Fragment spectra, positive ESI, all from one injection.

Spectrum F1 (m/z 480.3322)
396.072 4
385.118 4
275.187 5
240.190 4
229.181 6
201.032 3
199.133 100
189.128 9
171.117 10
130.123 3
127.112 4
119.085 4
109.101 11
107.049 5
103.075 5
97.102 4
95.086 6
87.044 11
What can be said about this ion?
Ion formula probably C27H46NO6+. A better scan would help confirm this. Confidence 0.86. Eluted at 11.3 min.
Peak assignments: 275.187: C14H27O5+; 199.133: C11H19O3+; 189.128: C13H17O+; 171.117: C13H15+; 109.101: C8H13+; 107.049: C7H7O+; 103.075: C5H11O2+; 97.102: C7H13+; 95.086: C7H11+; 87.044: C4H7O2+

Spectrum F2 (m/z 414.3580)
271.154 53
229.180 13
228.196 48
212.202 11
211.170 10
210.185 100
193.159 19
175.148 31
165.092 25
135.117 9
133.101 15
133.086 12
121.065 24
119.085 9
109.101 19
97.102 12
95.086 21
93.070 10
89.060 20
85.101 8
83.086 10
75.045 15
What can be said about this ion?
Ion formula probably C24H48NO4+. Confidence 0.85. Eluted at 11.3 min.
Peak assignments: 229.180: C13H25O3+ loss of C11H23NO; 228.196: C13H26NO2+ loss of C11H22O2; 212.202: C13H26NO+; 211.170: C13H23O2+; 210.185: C13H24NO+; 193.159: C13H21O+; 175.148: C13H19+; 165.092: C10H13O2+; 135.117: C10H15+; 133.101: C10H13+; 121.065: C8H9O+; 119.085: C9H11+; 109.101: C8H13+; 97.102: C7H13+; 95.086: C7H11+; 93.070: C7H9+; 85.101: C6H13+; 83.086: C6H11+; 75.045: C3H7O2+

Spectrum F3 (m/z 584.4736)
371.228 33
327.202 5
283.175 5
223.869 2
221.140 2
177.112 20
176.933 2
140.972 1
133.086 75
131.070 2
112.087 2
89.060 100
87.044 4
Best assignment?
Tentatively CCCCCCCCCCCCCCOCCOCCOCCOCCOCCOCCOCCOCCO or a related isomer (C30H62O9, [M+NH4]+). Likely class: Organooxygen compounds. Confidence 0.60. Eluted at 11.3 min.
Candidates for C30H62O9 [M+NH4]+, with the chance of each: CCCCCCCCCCCCCCOCCOCCOCCOCCOCCOCCOCCOCCO (60%); other (40%)
Peak assignments: 371.228: C16H35O9+; 327.202: C14H31O8+; 283.175: C12H27O7+; 177.112: C8H17O4+; 133.086: C6H13O3+; 89.060: C4H9O2+

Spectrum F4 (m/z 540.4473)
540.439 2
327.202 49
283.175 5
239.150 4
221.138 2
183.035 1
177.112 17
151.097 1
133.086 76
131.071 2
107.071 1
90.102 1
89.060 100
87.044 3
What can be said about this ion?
Tentatively CCCCCCCCCCCCCCOCCOCCOCCOCCOCCOCCOCCO or a related isomer (C28H58O8, [M+NH4]+). Likely class: Organooxygen compounds. Confidence 0.61. Eluted at 11.3 min.
Candidates for C28H58O8 [M+NH4]+, with the chance of each: CCCCCCCCCCCCCCOCCOCCOCCOCCOCCOCCOCCO (61%); other (39%)
Peak assignments: 327.202: C14H31O8+; 283.175: C12H27O7+

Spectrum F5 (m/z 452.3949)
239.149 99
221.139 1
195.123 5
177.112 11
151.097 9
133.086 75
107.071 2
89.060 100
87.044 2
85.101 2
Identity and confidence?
Likely CCCCCCCCCCCCCCOCCOCCOCCOCCOCCO or a close isomer (C24H50O6, [M+NH4]+). Confidence 0.75. Eluted at 11.3 min.
Candidates for C24H50O6 [M+NH4]+, with the chance of each: CCCCCCCCCCCCCCOCCOCCOCCOCCOCCO (75%); other (25%)
Peak assignments: 239.149: C10H23O6+; 195.123: C8H19O5+; 151.097: C6H15O4+

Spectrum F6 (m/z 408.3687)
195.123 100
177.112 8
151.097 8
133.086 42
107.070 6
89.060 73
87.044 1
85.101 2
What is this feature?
Tentatively 2-[2-[2-(2-tetradecoxyethoxy)ethoxy]ethoxy]ethanol, CCCCCCCCCCCCCCOCCOCCOCCOCCO or a related isomer (C22H46O5, [M+NH4]+). Likely class: Organooxygen compounds. Confidence 0.64. Eluted at 11.4 min.
Candidates for C22H46O5 [M+NH4]+, with the chance of each: 2-[2-[2-(2-tetradecoxyethoxy)ethoxy]ethoxy]ethanol, CCCCCCCCCCCCCCOCCOCCOCCOCCO (64%); other (36%)
Peak assignments: 195.123: C8H19O5+; 151.097: C6H15O4+; 107.070: C4H11O3+

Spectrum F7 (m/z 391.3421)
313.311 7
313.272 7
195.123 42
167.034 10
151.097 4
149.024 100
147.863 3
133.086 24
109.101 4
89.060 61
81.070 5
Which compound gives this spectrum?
Ion formula C22H47O5+; adduct and structure open. Likely class: Organooxygen compounds. Confidence 1.00. Eluted at 11.4 min.
Peak assignments: 313.311: C20H41O2+ loss of C2H6O3; 195.123: C8H19O5+ loss of C14H28; 151.097: C6H15O4+; 109.101: C8H13+; 81.070: C6H9+

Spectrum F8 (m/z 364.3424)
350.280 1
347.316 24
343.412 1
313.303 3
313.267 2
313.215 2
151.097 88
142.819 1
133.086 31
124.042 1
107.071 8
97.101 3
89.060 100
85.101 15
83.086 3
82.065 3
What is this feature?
Tentatively 2-[2-(2-tetradecoxyethoxy)ethoxy]ethanol, CCCCCCCCCCCCCCOCCOCCOCCO or a related isomer (C20H42O4, [M+NH4]+). Likely class: Organooxygen compounds. Confidence 0.61. Eluted at 11.5 min.
Candidates for C20H42O4 [M+NH4]+, with the chance of each: 2-[2-(2-tetradecoxyethoxy)ethoxy]ethanol, CCCCCCCCCCCCCCOCCOCCOCCO (61%); other (39%)
Peak assignments: 347.316: C20H43O4+ loss of NH3; 151.097: C6H15O4+; 107.071: C4H11O3+; 85.101: C6H13+

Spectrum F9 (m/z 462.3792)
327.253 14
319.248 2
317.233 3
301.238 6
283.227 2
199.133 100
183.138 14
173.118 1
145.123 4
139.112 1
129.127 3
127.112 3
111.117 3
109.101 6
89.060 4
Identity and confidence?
Ion formula probably C25H52NO6+. Confidence 0.59. Eluted at 11.6 min.
Peak assignments: 301.238: C17H33O4+ loss of C8H19NO2; 199.133: C11H19O3+; 183.138: C11H19O2+; 145.123: C8H17O2+; 109.101: C8H13+

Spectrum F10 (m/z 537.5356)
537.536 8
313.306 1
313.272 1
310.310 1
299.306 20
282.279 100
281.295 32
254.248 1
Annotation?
Likely N-[2-(hexadecanoylamino)ethyl]hexadecanamide, CCCCCCCCCCCCCCCC(=O)NCCNC(=O)CCCCCCCCCCCCCCC or a close isomer (C34H68N2O2, [M+H]+). Likely class: Fatty Acyls. Confidence 0.73. Eluted at 11.6 min.
Candidates for C34H68N2O2 [M+H]+, with the chance of each: N-[2-(hexadecanoylamino)ethyl]hexadecanamide, CCCCCCCCCCCCCCCC(=O)NCCNC(=O)CCCCCCCCCCCCCCC (73%); 2-hexyl-N-[2-(2-hexyldecanoylamino)ethyl]decanamide, CCCCCCCCC(CCCCCC)C(=O)NCCNC(=O)C(CCCCCC)CCCCCCCC (4%); other (23%)
Peak assignments: 537.536: C34H69N2O2+ (precursor); 299.306: C18H39N2O+; 282.279: C18H36NO+; 281.295: C18H37N2+

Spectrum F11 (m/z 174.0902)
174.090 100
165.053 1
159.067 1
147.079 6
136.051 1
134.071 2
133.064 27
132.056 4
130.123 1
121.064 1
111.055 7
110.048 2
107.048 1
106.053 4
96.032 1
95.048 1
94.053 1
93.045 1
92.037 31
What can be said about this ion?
Neutral losses: HCN to 147.079. Fragments with one fitting formula: 134.071 C7H8N3+, 132.056 C7H6N3+. Formula: undetermined. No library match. Eluted at 11.6 min.

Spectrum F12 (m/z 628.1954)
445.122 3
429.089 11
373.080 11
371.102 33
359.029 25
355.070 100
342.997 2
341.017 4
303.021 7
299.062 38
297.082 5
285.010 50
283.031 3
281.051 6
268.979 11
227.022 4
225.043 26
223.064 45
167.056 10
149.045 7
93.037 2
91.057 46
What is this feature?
Likely siloxane background ion. Confidence 0.95. Eluted at 11.6 min.

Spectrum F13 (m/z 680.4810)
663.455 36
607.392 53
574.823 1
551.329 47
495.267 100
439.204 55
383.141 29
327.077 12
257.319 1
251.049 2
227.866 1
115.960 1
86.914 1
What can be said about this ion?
Likely Tris(2,4-di-tert-butylphenyl)phosphate, CC(C)(C)c1ccc(OP(=O)(Oc2ccc(C(C)(C)C)cc2C(C)(C)C)Oc2ccc(C(C)(C)C)cc2C(C)(C)C)c(C(C)(C)C)c1 (C42H63O4P, [M+NH4]+). Likely class: Organic phosphoric acids and derivatives. Confidence 0.84. Eluted at 11.6 min.
Candidates for C42H63O4P [M+NH4]+, with the chance of each: Tris(2,4-di-tert-butylphenyl)phosphate, CC(C)(C)c1ccc(OP(=O)(Oc2ccc(C(C)(C)C)cc2C(C)(C)C)Oc2ccc(C(C)(C)C)cc2C(C)(C)C)c(C(C)(C)C)c1 (84%); other (16%)
Peak assignments: 663.455: C42H64O4P+ loss of NH3; 607.392: C38H56O4P+ loss of C4H11N; 551.329: C34H48O4P+ loss of C8H19N; 495.267: C30H40O4P+ loss of C12H27N; 439.204: C26H32O4P+; 383.141: C22H24O4P+; 327.077: C18H16O4P+

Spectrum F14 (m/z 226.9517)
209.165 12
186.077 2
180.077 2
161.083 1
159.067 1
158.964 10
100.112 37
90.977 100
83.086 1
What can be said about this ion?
Likely inorganic or metal-containing ion. A better scan would help confirm this. Confidence 0.78. Eluted at 11.9 min.

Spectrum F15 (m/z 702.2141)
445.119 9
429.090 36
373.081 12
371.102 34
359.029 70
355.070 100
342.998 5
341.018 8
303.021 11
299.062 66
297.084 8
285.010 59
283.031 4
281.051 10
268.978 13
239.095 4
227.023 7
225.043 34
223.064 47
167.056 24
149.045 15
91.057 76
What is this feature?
Likely siloxane background ion. Confidence 0.95. Eluted at 12.1 min.

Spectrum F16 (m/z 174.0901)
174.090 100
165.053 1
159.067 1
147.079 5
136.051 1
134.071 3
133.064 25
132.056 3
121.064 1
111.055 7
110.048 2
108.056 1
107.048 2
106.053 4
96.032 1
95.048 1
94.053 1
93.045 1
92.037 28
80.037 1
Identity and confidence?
Neutral losses: HCN to 147.079. Fragments with one fitting formula: 134.071 C7H8N3+, 132.056 C7H6N3+. Formula: undetermined. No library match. Eluted at 12.3 min.

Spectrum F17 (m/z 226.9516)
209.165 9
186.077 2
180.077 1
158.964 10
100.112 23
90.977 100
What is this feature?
Likely inorganic or metal-containing ion. Confidence 0.80. Eluted at 12.4 min.

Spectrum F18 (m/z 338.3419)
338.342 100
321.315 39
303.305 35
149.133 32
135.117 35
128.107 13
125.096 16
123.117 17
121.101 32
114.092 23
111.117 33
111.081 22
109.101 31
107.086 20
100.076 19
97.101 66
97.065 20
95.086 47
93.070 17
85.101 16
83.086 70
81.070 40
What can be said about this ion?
Likely formula C22H43NO ([M+H]+, ion C22H44NO+). Confidence 0.98. Eluted at 12.5 min.
Peak assignments: 338.342: C22H44NO+ (precursor); 321.315: C22H41O+ loss of NH3; 303.305: C22H39+ loss of H2O + NH3; 149.133: C11H17+ loss of C11H27NO; 135.117: C10H15+; 128.107: C7H14NO+; 125.096: C8H13O+; 123.117: C9H15+; 121.101: C9H13+; 114.092: C6H12NO+; 111.117: C8H15+; 111.081: C7H11O+; 109.101: C8H13+; 107.086: C8H11+; 100.076: C5H10NO+; 97.101: C7H13+; 97.065: C6H9O+; 95.086: C7H11+; 93.070: C7H9+; 85.101: C6H13+; 83.086: C6H11+; 81.070: C6H9+

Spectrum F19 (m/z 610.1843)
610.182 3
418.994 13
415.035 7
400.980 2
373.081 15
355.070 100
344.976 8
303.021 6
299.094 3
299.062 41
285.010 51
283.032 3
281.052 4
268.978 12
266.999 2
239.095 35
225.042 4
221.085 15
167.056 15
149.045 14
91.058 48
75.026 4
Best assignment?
Likely siloxane background ion. Confidence 0.95. Eluted at 12.5 min.

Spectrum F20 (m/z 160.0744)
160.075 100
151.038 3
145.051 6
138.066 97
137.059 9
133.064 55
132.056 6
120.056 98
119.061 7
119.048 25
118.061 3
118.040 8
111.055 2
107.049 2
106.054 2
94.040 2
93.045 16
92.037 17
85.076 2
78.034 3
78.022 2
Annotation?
Neutral losses: HCN to 133.064. Fragments with one fitting formula: 145.051 C7H5N4+, 132.056 C7H6N3+, 120.056 C6H6N3+, 119.061 C7H7N2+, 118.040 C6H4N3+, 93.045 C5H5N2+. Formula: undetermined. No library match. Eluted at 12.6 min.

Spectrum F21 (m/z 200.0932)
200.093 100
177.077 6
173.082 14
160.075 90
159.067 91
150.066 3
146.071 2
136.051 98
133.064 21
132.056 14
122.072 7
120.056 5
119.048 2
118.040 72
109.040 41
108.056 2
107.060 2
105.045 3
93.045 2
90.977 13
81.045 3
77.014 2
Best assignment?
Ion formula C10H10N5+; adduct and structure open. Confidence 0.93. Eluted at 12.7 min.
Peak assignments: 200.093: C10H10N5+ (precursor); 173.082: C9H9N4+ loss of HCN; 160.075: C8H8N4+•; 159.067: C8H7N4+ loss of C2H3N; 133.064: C7H7N3+•; 132.056: C7H6N3+ loss of C3H4N2; 122.072: C6H8N3+ loss of C4H2N2; 120.056: C6H6N3+ loss of C4H4N2; 118.040: C6H4N3+ loss of C4H6N2

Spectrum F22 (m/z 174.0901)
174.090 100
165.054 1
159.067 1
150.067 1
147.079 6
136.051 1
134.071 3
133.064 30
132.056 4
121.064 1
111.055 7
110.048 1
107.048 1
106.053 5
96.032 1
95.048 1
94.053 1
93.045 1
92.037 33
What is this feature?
Neutral losses: HCN to 147.079. Fragments with one fitting formula: 134.071 C7H8N3+, 132.056 C7H6N3+. Formula: undetermined. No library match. Eluted at 12.9 min.

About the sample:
Source given for the study: environmental samples
MS platform: Q Exactive
Setting: coral reef
Material: reef water dissolved organic matter
Title: Moorea2021 Diel PearlJam Recharge
Tags: Coral reefs, DOM
Repository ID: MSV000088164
